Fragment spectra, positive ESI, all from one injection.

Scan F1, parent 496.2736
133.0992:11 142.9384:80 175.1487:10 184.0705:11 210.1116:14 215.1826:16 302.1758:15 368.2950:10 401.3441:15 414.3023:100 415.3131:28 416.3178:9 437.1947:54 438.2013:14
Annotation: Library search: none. No formula scored well. RT = 362 s

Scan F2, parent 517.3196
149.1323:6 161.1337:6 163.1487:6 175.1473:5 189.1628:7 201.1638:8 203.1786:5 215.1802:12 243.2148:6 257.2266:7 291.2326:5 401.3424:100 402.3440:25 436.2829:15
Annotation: Ion C27H49O7S+, likely [M+H]+ of C27H48O7S; structure open. RT = 363 s

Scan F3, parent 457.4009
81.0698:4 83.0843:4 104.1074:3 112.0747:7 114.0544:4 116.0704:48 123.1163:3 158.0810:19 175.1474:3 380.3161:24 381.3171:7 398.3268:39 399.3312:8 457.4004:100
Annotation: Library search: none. Formula candidates: C26H53N2O4+, score 0.82. If right, neutral C26H52N2O4, [M+H]+. If C26H53N2O4+: main product ions: 398.3268 C23H44NO4+, 380.3161 C23H42NO3+, 175.1474 C13H19+, 158.0810 C7H12NO3+, 123.1163 C9H15+, 116.0704 C5H10NO2+, 114.0544 C5H8NO2+, 112.0747 C6H10NO+, 104.1074 C5H14NO+, 81.0698 C6H9+. Precursor loses C3H9N to 398.3268. RT = 365 s

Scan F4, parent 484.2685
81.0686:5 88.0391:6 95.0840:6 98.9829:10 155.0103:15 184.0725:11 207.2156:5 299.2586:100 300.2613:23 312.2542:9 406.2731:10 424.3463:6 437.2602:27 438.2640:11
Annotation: A weak lead: LPS 15:0, C21H42NO9P, [M+H]+. (p = 0.58). RT = 374 s.
Fragment ions: 88.0391 C3H6NO2+ | 155.0103 C3H8O5P+ | 184.0725 C5H15NO4P+ | 299.2586 C18H35O3+ (loss of C3H8NO6P) | 312.2542 C18H34NO3+ (loss of C3H9O6P)

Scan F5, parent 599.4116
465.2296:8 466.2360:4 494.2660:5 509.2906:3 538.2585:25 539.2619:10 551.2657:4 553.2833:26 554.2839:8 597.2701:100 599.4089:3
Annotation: Tentative composition C40H55O4+. A better scan would help confirm this. Some main peaks are unassigned, so the spectrum may be mixed. RT = 376 s

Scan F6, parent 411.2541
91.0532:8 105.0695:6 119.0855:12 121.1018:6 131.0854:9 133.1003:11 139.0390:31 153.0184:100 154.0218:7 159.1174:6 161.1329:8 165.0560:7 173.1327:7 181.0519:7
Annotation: [M+H]+ of C26H34O4; a weak lead is CCC=CCC=CCC=CCC=CCC=CCCCC(=O)c1c(O)cc(O)cc1O or something close to it. (p = 0.52). RT = 408 s.
Possible structures (probability): CCC=CCC=CCC=CCC=CCC=CCCCC(=O)c1c(O)cc(O)cc1O as [M+H]+ (0.37) | CCCC(O)CC=CCC=CCC=CCC=CCCCC(=O)c1c(O)cc(O)cc1O as [M+H-H2O]+ (0.03) | something else (0.60)
Fragment ions: 91.0532 C7H7+ | 105.0695 C8H9+ | 119.0855 C9H11+ | 121.1018 C9H13+ | 131.0854 C10H11+ | 133.1003 C10H13+ | 139.0390 C7H7O3+ | 153.0184 C7H5O4+ | 159.1174 C12H15+ | 161.1329 C12H17+ | 173.1327 C13H17+

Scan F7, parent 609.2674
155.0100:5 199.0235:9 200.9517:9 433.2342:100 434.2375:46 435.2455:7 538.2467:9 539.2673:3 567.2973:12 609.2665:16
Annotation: Ion C32H42NaO10+, likely [M+Na]+ of C32H42O10; structure open. A better scan would help confirm this. (p = 0.82). RT = 410 s.
Fragment ions: 199.0235 C8H7O6+ | 433.2342 C26H34NaO4+ (loss of C6H8O6) | 609.2665 C32H42NaO10+ (precursor)

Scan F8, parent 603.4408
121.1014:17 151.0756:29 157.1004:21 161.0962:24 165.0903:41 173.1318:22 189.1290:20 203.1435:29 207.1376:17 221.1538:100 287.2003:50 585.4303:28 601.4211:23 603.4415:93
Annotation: Tentative composition C40H59O4+. (p = 0.89). RT = 415 s.
Fragment ions: 121.1014 C9H13+ | 151.0756 C9H11O2+ | 157.1004 C12H13+ | 161.0962 C11H13O+ | 165.0903 C10H13O2+ | 173.1318 C13H17+ | 203.1435 C14H19O+ | 207.1376 C13H19O2+ | 221.1538 C14H21O2+ | 287.2003 C19H27O2+ | 585.4303 C40H57O3+ (loss of H2O) | 603.4415 C40H59O4+ (precursor)

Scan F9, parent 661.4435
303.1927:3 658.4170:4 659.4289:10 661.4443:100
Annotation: Tentative composition C40H62NaO6+. A better scan would help confirm this. RT = 416 s

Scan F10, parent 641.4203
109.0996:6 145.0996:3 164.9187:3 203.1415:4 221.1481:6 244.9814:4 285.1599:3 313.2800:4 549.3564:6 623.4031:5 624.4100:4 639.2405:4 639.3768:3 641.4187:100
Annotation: Ion formula C42H57O5+; adduct and structure open. A better scan would help confirm this. RT = 419 s

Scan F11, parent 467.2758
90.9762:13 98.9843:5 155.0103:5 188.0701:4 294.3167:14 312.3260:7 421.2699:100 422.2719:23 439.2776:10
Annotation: Tentative composition C22H44O8P+. A better scan would help confirm this. (p = 0.67). RT = 438 s.
Fragment ions: 98.9843 H4O4P+ | 155.0103 C3H8O5P+ | 421.2699 C21H42O6P+ (loss of CH2O2)

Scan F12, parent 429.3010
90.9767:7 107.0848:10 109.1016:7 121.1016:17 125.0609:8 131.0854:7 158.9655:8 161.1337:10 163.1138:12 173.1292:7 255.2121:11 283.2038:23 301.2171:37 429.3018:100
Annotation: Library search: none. No formula scored well. Small ions: 131.0854 C10H11+, 121.1016 C9H13+, 109.1016 C8H13+, 107.0848 C8H11+. RT = 444 s

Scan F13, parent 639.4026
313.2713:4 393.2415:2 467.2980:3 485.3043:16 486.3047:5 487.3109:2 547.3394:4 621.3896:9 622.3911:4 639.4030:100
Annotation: Ion C40H56NaO5+, likely [M+Na]+ of C40H56O5; structure open. (p = 0.87). RT = 445 s.
Possible structures for C40H56O5 [M+Na]+ (probability): Fucoxanthinol, CC(C=C=C1C(C)(C)CC(O)CC1(C)O)=CC=CC(C)=CC=CC=C(C)C=CC=C(C)C(=O)CC12OC1(C)CC(O)CC2(C)C (0.18) | Allenicmytiloxanthin, CC(C=C=C1C(C)(C)CC(O)CC1(C)O)=CC=CC(C)=CC=CC=C(C)C=CC=C(C)C(O)=CC(=O)C1(C)CC(O)CC1(C)C (0.04) | something else (0.78)
Fragment ions: 393.2415 C26H33O3+ | 485.3043 C33H41O3+ (loss of C7H15NaO2) | 621.3896 C40H54NaO4+ (loss of H2O) | 639.4030 C40H56NaO5+ (precursor)

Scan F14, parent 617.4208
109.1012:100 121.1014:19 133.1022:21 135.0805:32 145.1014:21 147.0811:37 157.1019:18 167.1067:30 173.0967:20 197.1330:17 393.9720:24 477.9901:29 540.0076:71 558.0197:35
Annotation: Ion C40H57O5+, likely [M+H]+ of C40H56O5; structure open. (p = 0.88). RT = 446 s.
Possible structures for C40H56O5 [M+H]+ (probability): Fucoxanthinol, CC(C=C=C1C(C)(C)CC(O)CC1(C)O)=CC=CC(C)=CC=CC=C(C)C=CC=C(C)C(=O)CC12OC1(C)CC(O)CC2(C)C (0.30) | CC(C=CC=C(C#CC1C(C)=CC(O)CC1(C)C)CO)=CC=CC=C(C)C=CC=C(C)C(=O)CC1C(C)(C)CC(O)CC1(C)O (0.11) | Allenicmytiloxanthin, CC(C=C=C1C(C)(C)CC(O)CC1(C)O)=CC=CC(C)=CC=CC=C(C)C=CC=C(C)C(O)=CC(=O)C1(C)CC(O)CC1(C)C (0.05) | CC(C=CC=C(C)C=CC12OC1(C)CC(O)CC2(C)C)=CC=CC=C(C)C=CC=C(C=C=C1C(C)(C)CC(O)CC1(C)O)CO (0.04) | CC(C=CC=C(C)C=CC1C(C)(C)CC(O)CC1(C)O)=CC=CC=C(C)C=CC=C(C)C(=O)CC1(O)C(C)=CC(=O)CC1(C)C (0.03) | something else (0.47)
Fragment ions: 109.1012 C8H13+ | 121.1014 C9H13+ | 135.0805 C9H11O+ | 145.1014 C11H13+ | 147.0811 C10H11O+ | 157.1019 C12H13+ | 167.1067 C10H15O2+ | 173.0967 C12H13O+ | 197.1330 C15H17+

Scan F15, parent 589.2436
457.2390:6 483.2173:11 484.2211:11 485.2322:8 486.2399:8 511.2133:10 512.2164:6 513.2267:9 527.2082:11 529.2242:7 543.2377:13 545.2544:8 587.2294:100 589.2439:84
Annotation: Tentative composition C35H33N4O5+. RT = 523 s

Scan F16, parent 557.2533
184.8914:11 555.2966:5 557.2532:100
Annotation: Tentative composition C32H38NaO7+. A better scan would help confirm this. RT = 530 s

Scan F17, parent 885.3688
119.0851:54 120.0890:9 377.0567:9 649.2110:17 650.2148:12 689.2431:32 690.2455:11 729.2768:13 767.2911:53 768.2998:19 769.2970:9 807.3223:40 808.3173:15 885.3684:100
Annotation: [M+H]+ of C53H58O8P2; best candidate, uncertain: CC(C)(c1ccccc1)c1ccc(OP2(=O)OCC3(CO2)COP(=O)(Oc2ccc(C(C)(C)c4ccccc4)cc2C(C)(C)c2ccccc2)OC3)c(C(C)(C)c2ccccc2)c1. (p = 0.55). RT = 565 s.
Possible structures for C53H58O8P2 [M+H]+ (probability): CC(C)(c1ccccc1)c1ccc(OP2(=O)OCC3(CO2)COP(=O)(Oc2ccc(C(C)(C)c4ccccc4)cc2C(C)(C)c2ccccc2)OC3)c(C(C)(C)c2ccccc2)c1 (0.55) | something else (0.45)
Fragment ions: 119.0851 C9H11+ | 377.0567 C21H14O5P+ | 650.2148 C42H36O3P2+• | 807.3223 C47H53O8P2+ (loss of C6H6) | 885.3684 C53H59O8P2+ (precursor)

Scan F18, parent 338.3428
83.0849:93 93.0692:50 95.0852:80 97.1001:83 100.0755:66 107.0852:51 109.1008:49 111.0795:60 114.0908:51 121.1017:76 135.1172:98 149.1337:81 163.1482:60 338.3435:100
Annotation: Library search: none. No formula scored well. Small ions: 135.1172 C10H15+, 121.1017 C9H13+, 109.1008 C8H13+, 107.0852 C8H11+, 100.0755 C5H10NO+, 95.0852 C7H11+, 93.0692 C7H9+, 83.0849 C6H11+. RT = 572 s

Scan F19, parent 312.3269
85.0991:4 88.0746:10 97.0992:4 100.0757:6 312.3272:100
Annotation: Tentative composition C20H42NO+. (p = 0.64). RT = 573 s.
Possible structures for C20H41NO [M+H]+ (probability): 4-hexadecylmorpholine, CCCCCCCCCCCCCCCCN1CCOCC1 (0.22) | Icosanamide, CCCCCCCCCCCCCCCCCCCC(N)=O (0.04) | something else (0.74)
Fragment ions: 88.0746 C4H10NO+ | 100.0757 C5H10NO+ | 312.3272 C20H42NO+ (precursor)

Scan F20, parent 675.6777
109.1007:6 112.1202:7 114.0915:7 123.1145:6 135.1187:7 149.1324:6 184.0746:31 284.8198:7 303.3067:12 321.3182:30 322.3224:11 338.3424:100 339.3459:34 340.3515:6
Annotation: Possibly a dimer of the ion at 338.3424. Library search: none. No formula scored well. Small ions: 149.1324 C11H17+, 114.0915 C6H12NO+, 109.1007 C8H13+. RT = 575 s

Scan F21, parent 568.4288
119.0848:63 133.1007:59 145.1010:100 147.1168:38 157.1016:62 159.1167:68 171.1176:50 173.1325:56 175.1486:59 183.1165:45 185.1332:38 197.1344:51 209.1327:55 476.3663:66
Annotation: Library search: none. No formula scored well. Small ions: 173.1325 C13H17+, 159.1167 C12H15+, 157.1016 C12H13+, 147.1168 C11H15+, 145.1010 C11H13+, 133.1007 C10H13+, 119.0848 C9H11+. RT = 581 s

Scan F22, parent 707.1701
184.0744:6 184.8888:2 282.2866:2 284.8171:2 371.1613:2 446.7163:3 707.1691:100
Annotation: Reads as siloxane background ion. A better scan would help confirm this. (p = 0.93). RT = 589 s

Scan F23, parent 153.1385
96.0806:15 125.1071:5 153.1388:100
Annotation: Ion formula C9H17N2+; adduct and structure open. Likely class: Azepanes. A better scan would help confirm this. (p = 0.93). RT = 589 s.
Fragment ions: 96.0806 C6H10N+ (loss of C3H7N) | 125.1071 C7H13N2+ (loss of C2H4) | 153.1388 C9H17N2+ (precursor)

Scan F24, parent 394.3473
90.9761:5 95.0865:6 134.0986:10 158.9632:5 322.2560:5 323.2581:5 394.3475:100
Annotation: Ion formula C28H44N+; adduct and structure open. A better scan would help confirm this. RT = 608 s

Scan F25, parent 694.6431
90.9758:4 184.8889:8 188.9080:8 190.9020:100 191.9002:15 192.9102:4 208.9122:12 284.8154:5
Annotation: Reads as inorganic or metal-containing ion. (p = 0.80). RT = 614 s

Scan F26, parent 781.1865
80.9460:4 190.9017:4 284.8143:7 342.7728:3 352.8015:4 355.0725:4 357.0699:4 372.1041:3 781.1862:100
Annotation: Reads as siloxane background ion. A better scan would help confirm this. (p = 0.91). RT = 619 s

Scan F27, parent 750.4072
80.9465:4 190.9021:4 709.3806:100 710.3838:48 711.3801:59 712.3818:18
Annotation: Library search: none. Formula candidates: C39H60NO13+, score 0.37. RT = 625 s

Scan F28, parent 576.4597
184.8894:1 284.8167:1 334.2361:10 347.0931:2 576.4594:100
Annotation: Likely NAGly 15:0/16:0, CCCCCCCCCCCCCCC(=O)OC(CCCCCCCC)CCCCCCC(=O)NCC(=O)O or a close isomer (C33H63NO5, [M+Na]+). A better scan would help confirm this. (p = 0.79). RT = 638 s.
Possible structures for C33H63NO5 [M+Na]+ (probability): Topostin B-553, CCCCCCCCCCCCCC(CC(=O)NCC(=O)O)OC(=O)CCCCCCCCCCCC(C)C (0.24) | NAGly 15:0/16:0, CCCCCCCCCCCCCCC(=O)OC(CCCCCCCC)CCCCCCC(=O)NCC(=O)O (0.21) | CC(C)CCCCCCCCCCCC(=O)OC(CCCCCCCCCCC(C)C)CC(=O)NCC(=O)O (0.06) | CC(C)CCCCCCCCCCCC(CC(=O)NCC(=O)O)OC(=O)CCCCCCCCCCC(C)C (0.04) | something else (0.45)
Fragment ions: 334.2361 C18H33NNaO3+ | 576.4594 C33H63NNaO5+ (precursor)

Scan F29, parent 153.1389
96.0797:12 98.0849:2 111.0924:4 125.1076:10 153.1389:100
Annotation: Ion formula C9H17N2+; adduct and structure open. A better scan would help confirm this. RT = 656 s

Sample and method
Organism: Kyphosus cinerascens
Instrument: maXis
Study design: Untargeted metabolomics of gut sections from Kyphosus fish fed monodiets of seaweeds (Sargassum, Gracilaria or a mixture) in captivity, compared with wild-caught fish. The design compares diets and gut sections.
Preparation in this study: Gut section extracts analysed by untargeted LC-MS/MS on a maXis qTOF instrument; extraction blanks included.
Sample metadata: setting: wild-caught; material: hindgut; treatment: wild diet
Data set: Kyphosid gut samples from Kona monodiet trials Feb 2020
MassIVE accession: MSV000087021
